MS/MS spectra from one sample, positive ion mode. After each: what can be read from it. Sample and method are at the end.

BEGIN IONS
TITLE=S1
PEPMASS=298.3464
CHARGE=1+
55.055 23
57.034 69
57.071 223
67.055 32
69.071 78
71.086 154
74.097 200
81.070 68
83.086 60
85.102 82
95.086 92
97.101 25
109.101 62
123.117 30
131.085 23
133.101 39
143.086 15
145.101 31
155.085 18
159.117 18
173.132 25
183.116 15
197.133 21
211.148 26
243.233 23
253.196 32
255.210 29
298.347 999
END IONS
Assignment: Tentative composition C20H44N+. RT = 12.2 min.
Assigned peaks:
298.347: C20H44N+ (precursor)
97.101: C7H13+
85.102: C6H13+
83.086: C6H11+
74.097: C4H12N+
71.086: C5H11+
69.071: C5H9+
57.071: C4H9+
55.055: C4H7+

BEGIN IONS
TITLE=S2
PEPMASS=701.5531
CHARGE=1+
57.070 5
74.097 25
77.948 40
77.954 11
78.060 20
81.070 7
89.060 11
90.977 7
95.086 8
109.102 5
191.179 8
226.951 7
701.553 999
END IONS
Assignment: Fragments with one fitting formula: 109.102 C8H13+, 95.086 C7H11+, 89.060 C4H9O2+, 81.070 C6H9+, 74.097 C4H12N+. Possible markers: 89.060 (polyethylene glycol unit). Formula: undetermined. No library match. RT = 12.2 min

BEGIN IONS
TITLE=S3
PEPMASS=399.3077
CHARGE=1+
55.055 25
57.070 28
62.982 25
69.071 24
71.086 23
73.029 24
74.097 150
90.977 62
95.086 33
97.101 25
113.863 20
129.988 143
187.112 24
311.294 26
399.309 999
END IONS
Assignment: Fragments with one fitting formula: 97.101 C7H13+, 95.086 C7H11+, 74.097 C4H12N+, 73.029 C3H5O2+. Formula: undetermined. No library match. RT = 12.2 min

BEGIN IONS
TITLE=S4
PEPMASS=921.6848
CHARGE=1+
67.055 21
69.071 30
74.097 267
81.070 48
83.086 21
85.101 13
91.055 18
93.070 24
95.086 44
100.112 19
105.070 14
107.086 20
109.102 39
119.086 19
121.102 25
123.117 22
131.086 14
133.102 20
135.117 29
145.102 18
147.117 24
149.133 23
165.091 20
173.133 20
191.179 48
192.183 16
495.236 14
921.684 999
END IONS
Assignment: Fragments with one fitting formula: 165.091 C10H13O2+, 149.133 C11H17+, 119.086 C9H11+, 109.102 C8H13+, 107.086 C8H11+, 105.070 C8H9+, 100.112 C6H14N+, 95.086 C7H11+, 93.070 C7H9+, 91.055 C7H7+, 81.070 C6H9+, 74.097 C4H12N+. Formula: undetermined. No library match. RT = 12.2 min

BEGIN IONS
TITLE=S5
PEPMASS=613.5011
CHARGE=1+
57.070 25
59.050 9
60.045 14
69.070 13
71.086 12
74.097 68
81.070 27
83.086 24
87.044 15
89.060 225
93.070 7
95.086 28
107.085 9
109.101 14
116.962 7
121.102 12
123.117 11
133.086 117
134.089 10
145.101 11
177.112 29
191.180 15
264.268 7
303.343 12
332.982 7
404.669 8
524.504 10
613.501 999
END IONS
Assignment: Fragments with one fitting formula: 109.101 C8H13+, 95.086 C7H11+, 89.060 C4H9O2+, 87.044 C4H7O2+, 83.086 C6H11+, 81.070 C6H9+, 71.086 C5H11+, 69.070 C5H9+, 57.070 C4H9+. Possible markers: 89.060 (polyethylene glycol unit). Formula: undetermined. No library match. RT = 12.2 min

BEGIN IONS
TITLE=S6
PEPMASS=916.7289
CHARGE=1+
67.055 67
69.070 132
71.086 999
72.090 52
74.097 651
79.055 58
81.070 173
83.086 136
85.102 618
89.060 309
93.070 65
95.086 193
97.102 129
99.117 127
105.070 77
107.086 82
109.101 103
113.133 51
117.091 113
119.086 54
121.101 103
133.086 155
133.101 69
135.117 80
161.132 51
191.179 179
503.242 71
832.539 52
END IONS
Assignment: Fragments with one fitting formula: 161.132 C12H17+, 119.086 C9H11+, 117.091 C6H13O2+, 113.133 C8H17+, 109.101 C8H13+, 107.086 C8H11+, 105.070 C8H9+, 99.117 C7H15+, 97.102 C7H13+, 95.086 C7H11+, 89.060 C4H9O2+, 85.102 C6H13+, 81.070 C6H9+, 79.055 C6H7+, 74.097 C4H12N+, 69.070 C5H9+, 67.055 C5H7+. Possible markers: 89.060 (polyethylene glycol unit). Formula: undetermined. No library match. RT = 12.3 min

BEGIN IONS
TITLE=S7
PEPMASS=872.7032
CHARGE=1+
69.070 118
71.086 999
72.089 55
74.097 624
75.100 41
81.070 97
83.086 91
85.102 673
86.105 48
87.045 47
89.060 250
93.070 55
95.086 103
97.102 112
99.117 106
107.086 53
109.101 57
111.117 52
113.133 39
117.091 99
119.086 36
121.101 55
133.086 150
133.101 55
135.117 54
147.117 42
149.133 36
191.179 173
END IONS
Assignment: Fragments with one fitting formula: 117.091 C6H13O2+, 111.117 C8H15+, 109.101 C8H13+, 107.086 C8H11+, 99.117 C7H15+, 97.102 C7H13+, 95.086 C7H11+, 93.070 C7H9+, 89.060 C4H9O2+, 85.102 C6H13+, 81.070 C6H9+. Possible markers: 89.060 (polyethylene glycol unit). Formula: undetermined. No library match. RT = 12.3 min

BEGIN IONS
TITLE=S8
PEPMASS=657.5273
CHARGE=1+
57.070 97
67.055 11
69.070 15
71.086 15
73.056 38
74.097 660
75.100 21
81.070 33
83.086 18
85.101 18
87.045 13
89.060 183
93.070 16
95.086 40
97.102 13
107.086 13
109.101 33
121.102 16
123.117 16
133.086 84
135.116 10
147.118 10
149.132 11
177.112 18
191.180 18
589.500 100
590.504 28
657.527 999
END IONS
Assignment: Composition C36H74NaO8+; not identified further. This ion alone may not settle the call. RT = 12.3 min

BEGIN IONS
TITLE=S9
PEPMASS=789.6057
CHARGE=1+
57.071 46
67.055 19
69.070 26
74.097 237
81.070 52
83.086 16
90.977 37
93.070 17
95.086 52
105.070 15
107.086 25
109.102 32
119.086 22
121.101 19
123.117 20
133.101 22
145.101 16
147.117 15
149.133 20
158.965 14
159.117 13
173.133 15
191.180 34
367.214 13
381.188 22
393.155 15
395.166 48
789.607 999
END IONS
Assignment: Fragments with one fitting formula: 149.133 C11H17+, 119.086 C9H11+, 109.102 C8H13+, 107.086 C8H11+, 105.070 C8H9+, 95.086 C7H11+, 93.070 C7H9+, 83.086 C6H11+, 81.070 C6H9+, 74.097 C4H12N+. Formula: undetermined. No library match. RT = 12.3 min

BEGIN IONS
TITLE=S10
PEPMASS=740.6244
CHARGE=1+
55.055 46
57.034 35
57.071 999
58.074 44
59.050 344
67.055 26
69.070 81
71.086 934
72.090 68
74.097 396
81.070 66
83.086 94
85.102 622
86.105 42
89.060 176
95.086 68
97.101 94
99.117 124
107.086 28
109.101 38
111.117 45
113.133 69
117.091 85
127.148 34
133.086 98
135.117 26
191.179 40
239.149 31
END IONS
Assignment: Tentative composition C40H86NO10+. RT = 12.3 min.
Assigned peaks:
191.179: C14H23+
117.091: C6H13O2+
113.133: C8H17+
111.117: C8H15+
99.117: C7H15+
97.101: C7H13+
95.086: C7H11+
85.102: C6H13+
83.086: C6H11+
81.070: C6H9+
71.086: C5H11+
69.070: C5H9+
59.050: C3H7O+
57.071: C4H9+
55.055: C4H7+

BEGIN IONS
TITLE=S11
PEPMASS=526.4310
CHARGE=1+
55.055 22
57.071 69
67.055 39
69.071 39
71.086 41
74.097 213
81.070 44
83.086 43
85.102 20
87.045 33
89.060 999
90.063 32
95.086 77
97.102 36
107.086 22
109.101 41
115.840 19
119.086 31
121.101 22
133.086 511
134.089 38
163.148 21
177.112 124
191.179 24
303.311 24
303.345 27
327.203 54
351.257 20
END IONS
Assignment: Tentative composition C27H60NO8+. Likely class: Organooxygen compounds. RT = 12.3 min.
Assigned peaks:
327.203: C14H31O8+ (loss of C13H29N)
109.101: C8H13+
95.086: C7H11+
83.086: C6H11+
81.070: C6H9+
71.086: C5H11+
57.071: C4H9+

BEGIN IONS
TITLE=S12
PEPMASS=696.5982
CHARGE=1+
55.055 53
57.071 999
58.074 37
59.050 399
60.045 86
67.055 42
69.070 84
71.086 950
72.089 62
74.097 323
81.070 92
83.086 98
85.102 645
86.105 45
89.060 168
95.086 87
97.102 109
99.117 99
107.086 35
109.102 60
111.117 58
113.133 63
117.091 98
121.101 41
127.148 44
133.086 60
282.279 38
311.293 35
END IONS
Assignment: Tentative composition C38H82NO9+. This spectrum alone may not be enough to confirm it. RT = 12.4 min.
Assigned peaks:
127.148: C9H19+
117.091: C6H13O2+
113.133: C8H17+
111.117: C8H15+
109.102: C8H13+
99.117: C7H15+
97.102: C7H13+
95.086: C7H11+
85.102: C6H13+
83.086: C6H11+
81.070: C6H9+
71.086: C5H11+
69.070: C5H9+
67.055: C5H7+
59.050: C3H7O+
57.071: C4H9+
55.055: C4H7+

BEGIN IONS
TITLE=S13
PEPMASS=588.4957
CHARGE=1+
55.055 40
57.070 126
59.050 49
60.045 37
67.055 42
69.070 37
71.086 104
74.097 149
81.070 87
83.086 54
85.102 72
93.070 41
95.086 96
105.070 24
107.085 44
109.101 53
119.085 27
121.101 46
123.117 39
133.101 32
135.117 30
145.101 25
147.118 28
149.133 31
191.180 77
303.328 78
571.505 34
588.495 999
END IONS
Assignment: Probably Cer 35:2;O3, C35H67NO4, as [M+Na]+. This ion alone may not settle the call. RT = 12.4 min.
Assigned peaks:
588.495: C35H67NNaO4+ (precursor)
191.180: C14H23+
149.133: C11H17+
119.085: C9H11+
109.101: C8H13+
107.085: C8H11+
105.070: C8H9+
95.086: C7H11+
93.070: C7H9+
85.102: C6H13+
83.086: C6H11+
81.070: C6H9+
74.097: C4H12N+
71.086: C5H11+
69.070: C5H9+
67.055: C5H7+
60.045: C2H6NO+
59.050: C3H7O+
57.070: C4H9+
55.055: C4H7+

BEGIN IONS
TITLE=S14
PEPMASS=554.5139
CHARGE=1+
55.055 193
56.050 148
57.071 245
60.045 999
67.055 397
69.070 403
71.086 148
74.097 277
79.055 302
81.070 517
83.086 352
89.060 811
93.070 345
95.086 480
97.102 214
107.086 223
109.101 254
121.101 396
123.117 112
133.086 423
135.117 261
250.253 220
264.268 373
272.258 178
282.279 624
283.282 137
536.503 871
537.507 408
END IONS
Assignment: Ion C34H68NO4+, likely [M+H]+ of C34H67NO4; structure open. RT = 12.4 min.
Assigned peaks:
536.503: C34H66NO3+ (loss of H2O)
282.279: C18H36NO+
264.268: C18H34N+
250.253: C17H32N+
109.101: C8H13+
107.086: C8H11+
97.102: C7H13+
95.086: C7H11+
93.070: C7H9+
83.086: C6H11+
81.070: C6H9+
79.055: C6H7+
74.097: C4H12N+
71.086: C5H11+
69.070: C5H9+
67.055: C5H7+
60.045: C2H6NO+
57.071: C4H9+
56.050: C3H6N+
55.055: C4H7+

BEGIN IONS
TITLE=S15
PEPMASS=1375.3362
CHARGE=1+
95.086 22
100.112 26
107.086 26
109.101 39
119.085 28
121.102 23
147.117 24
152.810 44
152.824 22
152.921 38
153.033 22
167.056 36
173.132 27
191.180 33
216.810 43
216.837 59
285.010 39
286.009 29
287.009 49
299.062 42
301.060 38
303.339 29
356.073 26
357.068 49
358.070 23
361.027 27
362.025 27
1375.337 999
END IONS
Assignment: Fragments with one fitting formula: 109.101 C8H13+, 107.086 C8H11+, 100.112 C6H14N+, 95.086 C7H11+. Formula: undetermined. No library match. RT = 12.4 min

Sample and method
Source given for the study: environmental samples
Instrument: Q Exactive HF
Preparation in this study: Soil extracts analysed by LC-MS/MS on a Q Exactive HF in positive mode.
Material: forest soil
Method: positive mode LC-MS/MS, Q Exactive HF
Setting: forest
Dataset: Tuebingen Forest Soil Meta-Metabolome
MassIVE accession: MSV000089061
